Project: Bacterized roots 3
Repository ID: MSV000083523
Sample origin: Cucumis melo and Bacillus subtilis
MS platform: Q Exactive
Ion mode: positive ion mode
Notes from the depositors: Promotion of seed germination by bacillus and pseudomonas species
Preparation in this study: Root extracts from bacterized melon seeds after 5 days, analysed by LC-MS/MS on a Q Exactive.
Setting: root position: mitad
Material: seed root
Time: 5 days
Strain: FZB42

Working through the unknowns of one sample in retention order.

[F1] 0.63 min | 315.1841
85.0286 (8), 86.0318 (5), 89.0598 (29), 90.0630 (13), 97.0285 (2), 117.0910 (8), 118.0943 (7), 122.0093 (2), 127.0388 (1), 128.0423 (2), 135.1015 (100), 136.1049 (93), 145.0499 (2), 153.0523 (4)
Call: C12H28NO8+; most likely C12H24O8 as [M+NH4]+. No structure assigned. The selected precursor is its M+1 isotope peak.

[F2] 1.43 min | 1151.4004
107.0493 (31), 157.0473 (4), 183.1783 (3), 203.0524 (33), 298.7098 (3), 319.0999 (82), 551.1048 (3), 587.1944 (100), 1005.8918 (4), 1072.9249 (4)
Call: Ion formula C48H72NaO30+; adduct and structure open.
Peak formulas, by exact mass: m/z 319.0999 C11H20NaO9+ | m/z 203.0524 C6H12NaO6+ | m/z 107.0493 C7H7O+

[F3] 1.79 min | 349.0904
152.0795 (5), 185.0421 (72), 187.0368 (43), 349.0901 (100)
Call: [M+Na]+ of C15H18O8; a weak lead is O=C(O)C=Cc1ccc(OC2OC(CO)C(O)C(O)C2O)cc1 or something close to it.
Chance of each structure for C15H18O8 [M+Na]+: O=C(O)C=Cc1ccc(OC2OC(CO)C(O)C(O)C2O)cc1 (26%) | Coumaroyl Hexoside, O=C(C=Cc1ccc(O)cc1)OC1OC(CO)C(O)C(O)C1O (10%) | O=C(O)C=Cc1ccccc1OC1OC(CO)C(O)C(O)C1O (6%) | O=C(C=Cc1ccccc1O)OC1OC(CO)C(O)C(O)C1O (4%) | not listed (54%)
Peak formulas, by exact mass: m/z 349.0901 C15H18NaO8+ precursor | m/z 187.0368 C9H8NaO3+ loss of C6H10O5 | m/z 185.0421 C6H10NaO5+ loss of C9H8O3

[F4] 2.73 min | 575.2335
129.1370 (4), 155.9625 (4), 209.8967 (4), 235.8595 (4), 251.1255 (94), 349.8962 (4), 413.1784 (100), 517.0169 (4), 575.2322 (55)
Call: Tentative composition C24H40NaO14+. A better scan would help confirm this.
Peak formulas, by exact mass: m/z 575.2322 C24H40NaO14+ precursor | m/z 413.1784 C18H30NaO9+ loss of C6H10O5 | m/z 251.1255 C12H20NaO4+

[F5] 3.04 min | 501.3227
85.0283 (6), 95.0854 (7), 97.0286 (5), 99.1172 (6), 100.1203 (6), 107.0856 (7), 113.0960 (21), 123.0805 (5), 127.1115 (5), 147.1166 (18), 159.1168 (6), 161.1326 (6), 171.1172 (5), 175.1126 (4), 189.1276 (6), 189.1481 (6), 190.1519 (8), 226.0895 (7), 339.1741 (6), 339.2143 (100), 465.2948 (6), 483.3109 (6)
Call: Ion formula C30H45O6+; adduct and structure open. A better scan would help confirm this.

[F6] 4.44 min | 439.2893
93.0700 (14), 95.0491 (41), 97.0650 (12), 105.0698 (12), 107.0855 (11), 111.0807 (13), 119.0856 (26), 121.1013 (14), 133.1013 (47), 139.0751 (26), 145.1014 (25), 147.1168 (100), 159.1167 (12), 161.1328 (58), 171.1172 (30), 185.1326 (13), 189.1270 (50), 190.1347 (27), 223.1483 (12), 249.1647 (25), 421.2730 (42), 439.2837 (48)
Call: Low-mass fragments fit 171.1172 C13H15+, 161.1328 C12H17+, 159.1167 C12H15+, 147.1168 C11H15+, 145.1014 C11H13+, 133.1013 C10H13+, 121.1013 C9H13+, 119.0856 C9H11+, 111.0807 C7H11O+, 107.0855 C8H11+, 105.0698 C8H9+, 97.0650 C6H9O+, 95.0491 C6H7O+, 93.0700 C7H9+. Tentative formulas, best first: C21H43O9+ (89% of fragment height).

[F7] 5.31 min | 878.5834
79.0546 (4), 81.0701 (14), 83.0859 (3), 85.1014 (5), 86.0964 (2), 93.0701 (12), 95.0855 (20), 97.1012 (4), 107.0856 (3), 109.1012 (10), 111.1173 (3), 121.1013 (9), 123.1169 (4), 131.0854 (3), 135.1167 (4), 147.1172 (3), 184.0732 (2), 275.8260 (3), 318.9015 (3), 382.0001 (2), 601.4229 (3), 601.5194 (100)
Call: Low-mass fragments fit 121.1013 C9H13+, 109.1012 C8H13+, 95.0855 C7H11+, 93.0701 C7H9+, 85.1014 C6H13+, 81.0701 C6H9+.

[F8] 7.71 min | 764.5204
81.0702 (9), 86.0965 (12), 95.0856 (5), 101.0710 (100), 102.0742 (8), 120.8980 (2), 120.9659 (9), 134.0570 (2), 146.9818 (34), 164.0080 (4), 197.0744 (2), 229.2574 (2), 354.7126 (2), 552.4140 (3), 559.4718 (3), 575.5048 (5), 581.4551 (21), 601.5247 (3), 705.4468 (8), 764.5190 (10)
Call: Tentative composition C41H76NNaO8P+. Much of the strong signal is not assigned to this ion.
